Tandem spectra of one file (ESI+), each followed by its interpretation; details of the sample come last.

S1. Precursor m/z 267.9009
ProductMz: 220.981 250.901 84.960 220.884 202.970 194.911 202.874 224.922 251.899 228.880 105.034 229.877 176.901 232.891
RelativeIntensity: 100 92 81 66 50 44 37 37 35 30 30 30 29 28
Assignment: Reads as inorganic or metal-containing ion. tR 13 s.

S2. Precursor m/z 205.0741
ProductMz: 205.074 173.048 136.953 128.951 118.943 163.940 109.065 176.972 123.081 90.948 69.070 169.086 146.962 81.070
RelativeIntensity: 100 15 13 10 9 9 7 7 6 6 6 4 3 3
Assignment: Losses from the precursor: CH4O to 173.048. Small ions: 123.081 C8H11O+, 109.065 C7H9O+, 81.070 C6H9+, 69.070 C5H9+. tR 26 s.

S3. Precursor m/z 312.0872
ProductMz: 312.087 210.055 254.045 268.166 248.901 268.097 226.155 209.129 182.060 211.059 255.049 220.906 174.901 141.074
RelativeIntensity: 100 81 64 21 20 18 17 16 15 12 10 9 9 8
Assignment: Best ion formula, uncertain: C17H14NO5+. tR 70 s.
Peak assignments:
182.060: C12H8NO+
210.055: C13H8NO2+
254.045: C14H8NO4+ (loss of C3H6O)
268.097: C16H14NO3+ (loss of CO2)
312.087: C17H14NO5+ (precursor)

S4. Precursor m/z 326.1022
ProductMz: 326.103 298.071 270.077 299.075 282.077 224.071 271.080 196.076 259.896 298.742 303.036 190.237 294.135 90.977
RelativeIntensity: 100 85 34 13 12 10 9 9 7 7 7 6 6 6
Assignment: Ion C18H16NO5+, likely [M+H]+ of C18H15NO5; structure open. tR 142 s.
Peak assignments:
196.076: C13H10NO+
224.071: C14H10NO2+
270.077: C15H12NO4+ (loss of C3H4O)
282.077: C16H12NO4+ (loss of C2H4O)
298.071: C16H12NO5+ (loss of C2H4)
326.103: C18H16NO5+ (precursor)

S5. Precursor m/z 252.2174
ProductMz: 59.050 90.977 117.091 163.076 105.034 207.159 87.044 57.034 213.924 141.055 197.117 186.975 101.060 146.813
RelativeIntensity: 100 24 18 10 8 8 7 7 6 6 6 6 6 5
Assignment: Unknown. tR 154 s.

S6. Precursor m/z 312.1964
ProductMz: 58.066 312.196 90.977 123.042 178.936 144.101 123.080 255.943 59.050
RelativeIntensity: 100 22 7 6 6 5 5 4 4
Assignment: Best ion formula, uncertain: C20H26NO2+. tR 180 s.
Peak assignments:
58.066: C3H8N+
59.050: C3H7O+
123.080: C8H11O+
144.101: C7H14NO2+
312.196: C20H26NO2+ (precursor)

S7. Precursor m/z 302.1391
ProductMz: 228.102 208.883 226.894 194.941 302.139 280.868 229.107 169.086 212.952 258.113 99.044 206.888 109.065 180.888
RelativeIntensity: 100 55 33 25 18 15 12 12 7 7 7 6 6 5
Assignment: Ion C17H20NO4+, likely [M+H]+ of C17H19NO4; structure open. Much of the strong signal is not assigned to this ion. tR 211 s.

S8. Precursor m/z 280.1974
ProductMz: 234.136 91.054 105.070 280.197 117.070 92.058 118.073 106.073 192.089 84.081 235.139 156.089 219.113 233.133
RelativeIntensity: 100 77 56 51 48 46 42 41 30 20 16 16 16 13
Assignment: Not annotated. tR 217 s.

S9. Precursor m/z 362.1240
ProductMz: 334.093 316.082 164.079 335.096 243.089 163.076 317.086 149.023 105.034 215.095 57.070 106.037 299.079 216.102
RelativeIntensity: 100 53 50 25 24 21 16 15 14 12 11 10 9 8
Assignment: Best ion formula, uncertain: C18H20NO7+. tR 223 s.
Peak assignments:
57.070: C4H9+
105.034: C7H5O+
149.023: C8H5O3+
163.076: C10H11O2+
215.095: C13H13NO2+•
216.102: C13H14NO2+
243.089: C14H13NO3+•
316.082: C16H14NO6+ (loss of C2H6O)
334.093: C16H16NO7+ (loss of C2H4)

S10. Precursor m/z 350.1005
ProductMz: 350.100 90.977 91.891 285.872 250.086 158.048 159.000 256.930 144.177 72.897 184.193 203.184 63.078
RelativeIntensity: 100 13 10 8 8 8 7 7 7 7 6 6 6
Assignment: The ion is C18H17NNaO5+. Another ion of the same compound would help confirm this. tR 226 s.

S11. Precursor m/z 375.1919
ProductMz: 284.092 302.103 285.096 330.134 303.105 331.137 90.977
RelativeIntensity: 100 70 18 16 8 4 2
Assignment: Best ion formula, uncertain: C20H27N2O5+. Much of the strong signal is not assigned to this ion. tR 230 s.

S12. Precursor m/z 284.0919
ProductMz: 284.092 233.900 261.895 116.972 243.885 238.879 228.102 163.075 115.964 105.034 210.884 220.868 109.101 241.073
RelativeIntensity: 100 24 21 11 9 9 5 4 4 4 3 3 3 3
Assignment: Not annotated. tR 231 s.

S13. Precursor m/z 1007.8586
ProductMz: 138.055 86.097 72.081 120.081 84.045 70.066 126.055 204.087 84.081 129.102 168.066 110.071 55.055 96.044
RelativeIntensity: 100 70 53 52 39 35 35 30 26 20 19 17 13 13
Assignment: Small ions: 168.066 C8H10NO3+, 138.055 C7H8NO2+, 129.102 C6H13N2O+, 126.055 C6H8NO2+, 120.081 C8H10N+, 110.071 C5H8N3+, 96.044 C5H6NO+, 86.097 C5H12N+, 84.081 C5H10N+, 84.045 C4H6NO+, 72.081 C4H10N+, 70.066 C4H8N+, 55.055 C4H7+. Possible markers: 120.081 (phenylalanine immonium), 110.071 (histidine immonium), 86.097 (leucine or isoleucine immonium). tR 245 s.

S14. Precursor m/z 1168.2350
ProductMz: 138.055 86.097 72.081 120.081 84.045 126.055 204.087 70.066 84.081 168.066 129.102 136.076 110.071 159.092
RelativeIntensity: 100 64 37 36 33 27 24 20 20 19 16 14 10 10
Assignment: Small ions: 168.066 C8H10NO3+, 159.092 C10H11N2+, 138.055 C7H8NO2+, 136.076 C8H10NO+, 129.102 C6H13N2O+, 126.055 C6H8NO2+, 120.081 C8H10N+, 110.071 C5H8N3+, 86.097 C5H12N+, 84.081 C5H10N+, 84.045 C4H6NO+, 72.081 C4H10N+, 70.066 C4H8N+. Possible markers: 120.081 (phenylalanine immonium), 86.097 (leucine or isoleucine immonium), 84.081 (lysine or pipecolate immonium). tR 246 s.

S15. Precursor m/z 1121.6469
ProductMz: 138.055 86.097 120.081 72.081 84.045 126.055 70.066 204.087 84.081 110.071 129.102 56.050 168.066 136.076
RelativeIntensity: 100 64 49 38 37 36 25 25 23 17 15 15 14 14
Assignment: Small ions: 168.066 C8H10NO3+, 138.055 C7H8NO2+, 136.076 C8H10NO+, 129.102 C6H13N2O+, 126.055 C6H8NO2+, 120.081 C8H10N+, 110.071 C5H8N3+, 86.097 C5H12N+, 84.081 C5H10N+, 84.045 C4H6NO+, 72.081 C4H10N+, 70.066 C4H8N+, 56.050 C3H6N+. Possible markers: 120.081 (phenylalanine immonium), 110.071 (histidine immonium), 86.097 (leucine or isoleucine immonium). tR 247 s.

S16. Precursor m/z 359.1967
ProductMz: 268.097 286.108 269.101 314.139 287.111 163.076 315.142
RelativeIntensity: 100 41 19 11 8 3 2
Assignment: Best ion formula, uncertain: C20H27N2O4+. Much of the strong signal is not assigned to this ion. tR 271 s.

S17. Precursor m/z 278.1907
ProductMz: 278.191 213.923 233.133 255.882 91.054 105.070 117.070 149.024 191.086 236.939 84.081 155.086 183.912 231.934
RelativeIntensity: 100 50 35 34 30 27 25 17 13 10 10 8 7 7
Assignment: The ion is C20H24N+. Likely class: Dibenzocycloheptenes. tR 289 s.
Peak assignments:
84.081: C5H10N+
91.054: C7H7+
105.070: C8H9+
117.070: C9H9+
155.086: C12H11+
191.086: C15H11+ (loss of C5H13N)
233.133: C18H17+ (loss of C2H7N)
278.191: C20H24N+ (precursor)

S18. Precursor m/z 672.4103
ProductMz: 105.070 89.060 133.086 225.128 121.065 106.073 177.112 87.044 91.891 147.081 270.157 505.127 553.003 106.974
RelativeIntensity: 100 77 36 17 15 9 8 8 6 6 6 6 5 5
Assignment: Best ion formula, uncertain: C33H63KNO10+. Another ion of the same compound would help confirm this. tR 329 s.
Peak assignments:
87.044: C4H7O2+
89.060: C4H9O2+
105.070: C8H9+
121.065: C8H9O+
133.086: C6H13O3+
147.081: C10H11O+
177.112: C8H17O4+
225.128: C16H17O+

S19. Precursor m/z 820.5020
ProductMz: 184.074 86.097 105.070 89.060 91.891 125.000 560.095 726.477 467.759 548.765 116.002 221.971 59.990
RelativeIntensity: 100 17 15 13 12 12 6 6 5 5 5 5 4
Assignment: Small ions: 105.070 C8H9+, 89.060 C4H9O2+, 86.097 C5H12N+. tR 363 s.

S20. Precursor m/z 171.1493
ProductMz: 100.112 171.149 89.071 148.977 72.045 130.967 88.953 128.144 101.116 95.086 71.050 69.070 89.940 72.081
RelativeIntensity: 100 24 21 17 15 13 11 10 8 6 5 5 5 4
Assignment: Ion C9H19N2O+, likely [M+H]+ of C9H18N2O; structure open. tR 366 s.
Peak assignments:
69.070: C5H9+
71.050: C4H7O+
72.045: C3H6NO+ (loss of C6H13N)
72.081: C4H10N+ (loss of C5H9NO)
89.071: C3H9N2O+ (loss of C6H10)
95.086: C7H11+ (loss of C2H8N2O)
100.112: C6H14N+ (loss of C3H5NO)
128.144: C8H18N+ (loss of HNCO)
171.149: C9H19N2O+ (precursor)
Structure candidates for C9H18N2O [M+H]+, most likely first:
2-amino-N-cyclohexylpropanamide, CC(N)C(=O)NC1CCCCC1 (0.12)
1-Cyclohexyl-3-ethylurea, CCNC(=O)NC1CCCCC1 (0.11)
something else (0.77)

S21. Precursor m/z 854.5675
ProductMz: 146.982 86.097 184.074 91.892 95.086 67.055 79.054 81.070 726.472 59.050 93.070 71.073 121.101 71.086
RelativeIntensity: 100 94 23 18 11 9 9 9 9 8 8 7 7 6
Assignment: Ion C48H82NNaO8P+, likely [M+Na]+ of C48H82NO8P; structure open. Likely class: Glycerophospholipids. tR 404 s.
Peak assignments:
59.050: C3H7O+
67.055: C5H7+
71.086: C5H11+
79.054: C6H7+
81.070: C6H9+
86.097: C5H12N+
93.070: C7H9+
95.086: C7H11+
121.101: C9H13+
146.982: C2H5NaO4P+

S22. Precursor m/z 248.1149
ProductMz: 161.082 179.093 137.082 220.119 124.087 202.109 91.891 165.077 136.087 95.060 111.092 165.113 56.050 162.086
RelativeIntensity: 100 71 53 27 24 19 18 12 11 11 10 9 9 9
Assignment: Best ion formula, uncertain: C11H14N5O2+. tR 444 s.
Peak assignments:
56.050: C3H6N+
95.060: C5H7N2+
111.092: C6H11N2+
124.087: C6H10N3+
136.087: C7H10N3+
137.082: C6H9N4+
161.082: C8H9N4+ (loss of C3H5NO2)
165.077: C7H9N4O+ (loss of C4H5NO)
165.113: C8H13N4+ (loss of C3HNO2)
179.093: C8H11N4O+ (loss of C3H3NO)
202.109: C10H12N5+ (loss of CH2O2)
220.119: C10H14N5O+ (loss of CO)

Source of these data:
MS platform: Q Exactive
Run type: pooled QC
Method: C18 positive mode DDA Q Exactive
Study: Maternal Infant Mouse Antibiotics
Keywords: antibiotics, milk
